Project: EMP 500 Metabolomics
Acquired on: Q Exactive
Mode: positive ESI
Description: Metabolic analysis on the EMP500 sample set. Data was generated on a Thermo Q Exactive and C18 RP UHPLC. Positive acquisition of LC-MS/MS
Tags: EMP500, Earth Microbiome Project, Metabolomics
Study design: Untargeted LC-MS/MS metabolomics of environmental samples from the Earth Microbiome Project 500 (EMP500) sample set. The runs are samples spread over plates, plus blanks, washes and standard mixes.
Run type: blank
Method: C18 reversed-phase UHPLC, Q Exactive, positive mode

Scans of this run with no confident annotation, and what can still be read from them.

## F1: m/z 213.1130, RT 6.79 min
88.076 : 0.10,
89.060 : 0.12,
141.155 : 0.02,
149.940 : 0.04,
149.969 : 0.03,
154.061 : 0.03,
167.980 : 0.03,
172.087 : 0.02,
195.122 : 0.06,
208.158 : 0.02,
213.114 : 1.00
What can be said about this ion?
Likely inorganic or metal-containing ion. This scan alone may not settle the call.

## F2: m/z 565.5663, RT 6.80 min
281.294 : 0.29 = C18H37N2+,
282.278 : 1.00 = C18H36NO+,
283.282 : 0.08,
299.305 : 0.25 = C18H39N2O+,
300.308 : 0.02,
309.325 : 0.29 = C20H41N2+,
310.309 : 0.97,
311.313 : 0.09,
327.336 : 0.21 = C20H43N2O+,
565.567 : 0.10 = C36H73N2O2+ (precursor)
Annotation?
[M+H]+ of C36H72N2O2; probably N-[2-(hexadecanoylamino)ethyl]octadecanamide, CCCCCCCCCCCCCCCCCC(=O)NCCNC(=O)CCCCCCCCCCCCCCC or a near isomer. Class: Fatty Acyls.
Possible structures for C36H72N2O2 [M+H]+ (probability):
N-[2-(hexadecanoylamino)ethyl]octadecanamide, CCCCCCCCCCCCCCCCCC(=O)NCCNC(=O)CCCCCCCCCCCCCCC, p=0.73
other, p=0.27

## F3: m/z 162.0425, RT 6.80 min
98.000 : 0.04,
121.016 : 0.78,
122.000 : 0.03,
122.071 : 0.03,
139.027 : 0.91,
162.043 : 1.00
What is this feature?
Ion formula C6H9KN3+; adduct and structure open. Another ion of the same compound would help confirm this.

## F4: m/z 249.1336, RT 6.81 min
79.054 : 0.04,
81.070 : 0.05 = C6H9+,
124.087 : 0.40 = C6H10N3+,
125.071 : 0.03,
139.027 : 0.03,
148.087 : 0.04,
150.067 : 0.03,
162.043 : 1.00 = C8H6N2O2+•,
163.046 : 0.03,
165.114 : 0.02,
166.098 : 0.11 = C8H12N3O+ loss of C4H5NO,
190.098 : 0.09 = C10H12N3O+ loss of C2H5NO,
207.124 : 0.14 = C10H15N4O+ loss of C2H2O,
208.108 : 0.03,
249.135 : 0.12 = C12H17N4O2+ (precursor)
What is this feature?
Ion formula probably C12H17N4O2+. Another ion of the same compound would help confirm this.

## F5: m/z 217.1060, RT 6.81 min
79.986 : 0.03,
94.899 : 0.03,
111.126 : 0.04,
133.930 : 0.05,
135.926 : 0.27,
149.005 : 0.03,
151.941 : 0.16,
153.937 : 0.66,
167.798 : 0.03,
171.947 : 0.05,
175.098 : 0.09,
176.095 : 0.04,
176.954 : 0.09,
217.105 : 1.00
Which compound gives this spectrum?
Likely inorganic or metal-containing ion.

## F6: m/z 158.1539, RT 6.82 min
56.050 : 0.12 = C3H6N+,
57.070 : 0.04 = C4H9+,
58.066 : 0.03 = C3H8N+,
59.029 : 0.02,
59.061 : 0.05,
60.045 : 0.03 = C2H6NO+ loss of C7H14,
69.070 : 0.05 = C5H9+ loss of C4H11NO,
70.066 : 0.04 = C4H8N+ loss of C5H12O,
72.081 : 0.04 = C4H10N+ loss of C5H10O,
85.040 : 0.05,
86.097 : 0.30 = C5H12N+ loss of C4H8O,
90.977 : 0.06,
99.055 : 0.05,
99.080 : 0.19 = C6H11O+ loss of C3H9N,
99.091 : 0.04,
100.076 : 0.21 = C5H10NO+ loss of C4H10,
102.055 : 0.15,
102.091 : 0.39 = C5H12NO+ loss of C4H8,
112.112 : 0.59 = C7H14N+ loss of C2H6O,
113.071 : 0.04,
113.953 : 0.03,
117.067 : 0.03,
117.092 : 0.03,
130.123 : 0.03 = C7H16NO+ loss of C2H4,
137.155 : 0.03,
140.106 : 0.03,
148.064 : 0.03,
158.154 : 1.00 = C9H20NO+ (precursor)
What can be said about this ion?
Ion C9H20NO+, likely [M+H]+ of C9H19NO; structure open.

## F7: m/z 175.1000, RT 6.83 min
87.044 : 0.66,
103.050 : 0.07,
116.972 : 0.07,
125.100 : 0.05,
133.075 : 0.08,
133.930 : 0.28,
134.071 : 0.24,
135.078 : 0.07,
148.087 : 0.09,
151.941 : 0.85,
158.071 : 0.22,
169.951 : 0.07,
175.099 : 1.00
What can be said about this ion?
No confident formula. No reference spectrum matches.

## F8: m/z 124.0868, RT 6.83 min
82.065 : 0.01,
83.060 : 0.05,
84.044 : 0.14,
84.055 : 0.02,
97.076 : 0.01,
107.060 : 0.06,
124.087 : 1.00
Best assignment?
Ion formula C6H10N3+; adduct and structure open.
